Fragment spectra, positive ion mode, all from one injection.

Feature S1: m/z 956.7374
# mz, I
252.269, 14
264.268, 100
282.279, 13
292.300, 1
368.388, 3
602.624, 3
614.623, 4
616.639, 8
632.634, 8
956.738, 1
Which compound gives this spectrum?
Tentatively the lipid Hex2Cer 42:1;O2 (C54H103NO13, [M+H-H2O]+). Elutes at 1438 s.
Peaks: 252.269 C17H34N+ | 264.268 C18H34N+ | 282.279 C18H36NO+ | 614.623 C42H80NO+ | 616.639 C42H82NO+ | 632.634 C42H82NO2+ | 956.738 C54H102NO12+ precursor

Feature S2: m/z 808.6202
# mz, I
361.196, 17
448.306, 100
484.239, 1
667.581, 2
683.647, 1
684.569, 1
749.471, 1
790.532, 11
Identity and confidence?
Ion formula probably C47H87NO7P+. Elutes at 1439 s.

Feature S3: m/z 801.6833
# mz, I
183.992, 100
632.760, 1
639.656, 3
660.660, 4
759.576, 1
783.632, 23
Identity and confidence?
Ion formula probably C46H94N2O6P+. A better scan would help confirm this. Elutes at 1439 s.
Peaks: 183.992 C7H5O4P+•

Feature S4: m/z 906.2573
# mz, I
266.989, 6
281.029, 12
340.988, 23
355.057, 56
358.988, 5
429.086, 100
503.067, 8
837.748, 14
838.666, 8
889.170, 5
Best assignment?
Likely siloxane background ion. A better scan would help confirm this. Elutes at 1446 s.

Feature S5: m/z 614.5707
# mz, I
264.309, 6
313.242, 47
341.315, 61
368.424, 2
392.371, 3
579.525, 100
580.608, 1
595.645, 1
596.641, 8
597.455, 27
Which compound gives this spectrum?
Ion formula probably C37H76NO5+. A better scan would help confirm this. Elutes at 1449 s.

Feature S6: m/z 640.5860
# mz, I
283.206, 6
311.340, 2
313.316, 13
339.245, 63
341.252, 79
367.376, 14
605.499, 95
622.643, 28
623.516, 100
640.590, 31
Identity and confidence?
Ion formula probably C39H78NO5+. Some main peaks are unassigned, so the spectrum may be mixed. Elutes at 1451 s.

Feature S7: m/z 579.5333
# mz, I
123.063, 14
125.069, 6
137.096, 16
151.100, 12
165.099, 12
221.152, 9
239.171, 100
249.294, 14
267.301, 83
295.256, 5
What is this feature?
The ion is C37H71O4+. A better scan would help confirm this. Elutes at 1453 s.

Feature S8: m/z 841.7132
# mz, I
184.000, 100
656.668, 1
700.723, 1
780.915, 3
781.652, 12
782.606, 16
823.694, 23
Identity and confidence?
Likely the lipid SM 44:2;O2 (C49H97N2O6P, [M+H]+). A better scan would help confirm this. Elutes at 1453 s.
Peaks: 184.000 C3H7NO6P+

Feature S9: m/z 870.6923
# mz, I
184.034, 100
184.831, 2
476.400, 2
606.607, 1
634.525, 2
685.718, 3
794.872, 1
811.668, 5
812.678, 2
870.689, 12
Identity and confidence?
Ion formula probably C50H97NO8P+. A better scan would help confirm this. Elutes at 1453 s.

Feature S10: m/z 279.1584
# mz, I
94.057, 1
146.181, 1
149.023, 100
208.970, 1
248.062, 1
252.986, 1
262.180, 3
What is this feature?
C16H23O4+; most likely C16H22O4 as [M+H]+. No structure assigned. Elutes at 1455 s.
Structure candidates for C16H22O4 [M+H]+, most likely first: Diisobutyl phthalate, CC(C)COC(=O)c1ccccc1C(=O)OCC(C)C, p=29% | Dibutyl phthalate, CCCCOC(=O)c1ccccc1C(=O)OCCCC, p=7% | Octyl hydrogen phthalate, CCCCCCCCOC(=O)c1ccccc1C(=O)O, p=6% | none of these, p=58%
Peaks: 149.023 C8H5O3+

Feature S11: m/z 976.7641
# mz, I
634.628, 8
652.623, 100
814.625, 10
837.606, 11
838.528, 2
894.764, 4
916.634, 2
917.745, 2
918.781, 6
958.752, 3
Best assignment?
Likely the lipid Hex2Cer 42:0;O2 (C54H105NO13, [M+H]+). A better scan would help confirm this. Elutes at 1456 s.
Peaks: 652.623 C41H82NO4+ | 814.625 C42H88NO13+

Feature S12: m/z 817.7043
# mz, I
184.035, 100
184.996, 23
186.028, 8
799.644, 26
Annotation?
Ion formula probably C47H96N2O6P+. The selected precursor is its M+2 isotope peak. Elutes at 1458 s.

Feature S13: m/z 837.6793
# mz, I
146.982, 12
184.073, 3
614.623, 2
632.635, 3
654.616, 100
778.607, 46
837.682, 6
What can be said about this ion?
Likely the lipid SM 42:1;O2 (C47H95N2O6P, [M+Na]+). Elutes at 1459 s.
Peaks: 146.982 C2H5NaO4P+ | 778.607 C44H86NNaO6P+ | 837.682 C47H95N2NaO6P+ precursor

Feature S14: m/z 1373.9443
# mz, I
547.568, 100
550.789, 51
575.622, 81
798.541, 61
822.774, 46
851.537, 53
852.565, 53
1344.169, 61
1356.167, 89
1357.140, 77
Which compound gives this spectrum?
Ion formula probably C75H139O17P2+. This ion alone may not settle the call. Some main peaks are unassigned, so the spectrum may be mixed. Elutes at 1461 s.

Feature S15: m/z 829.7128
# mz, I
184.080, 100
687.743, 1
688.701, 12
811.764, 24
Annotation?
Ion formula probably C48H98N2O6P+. Some main peaks are unassigned, so the spectrum may be mixed. Elutes at 1464 s.

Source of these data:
Organism: Homo sapiens
Instrument: LTQ Orbitrap Velos
Method: positive ion mode lipidomics, LC-MS/MS
Strain: Huh7 cell line
Material: cultured cells (lipid extract)
Time: 48 h post infection
Treatment: Zika virus infection
Data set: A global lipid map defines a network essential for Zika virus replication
Tags: lipidomics, Zika virus
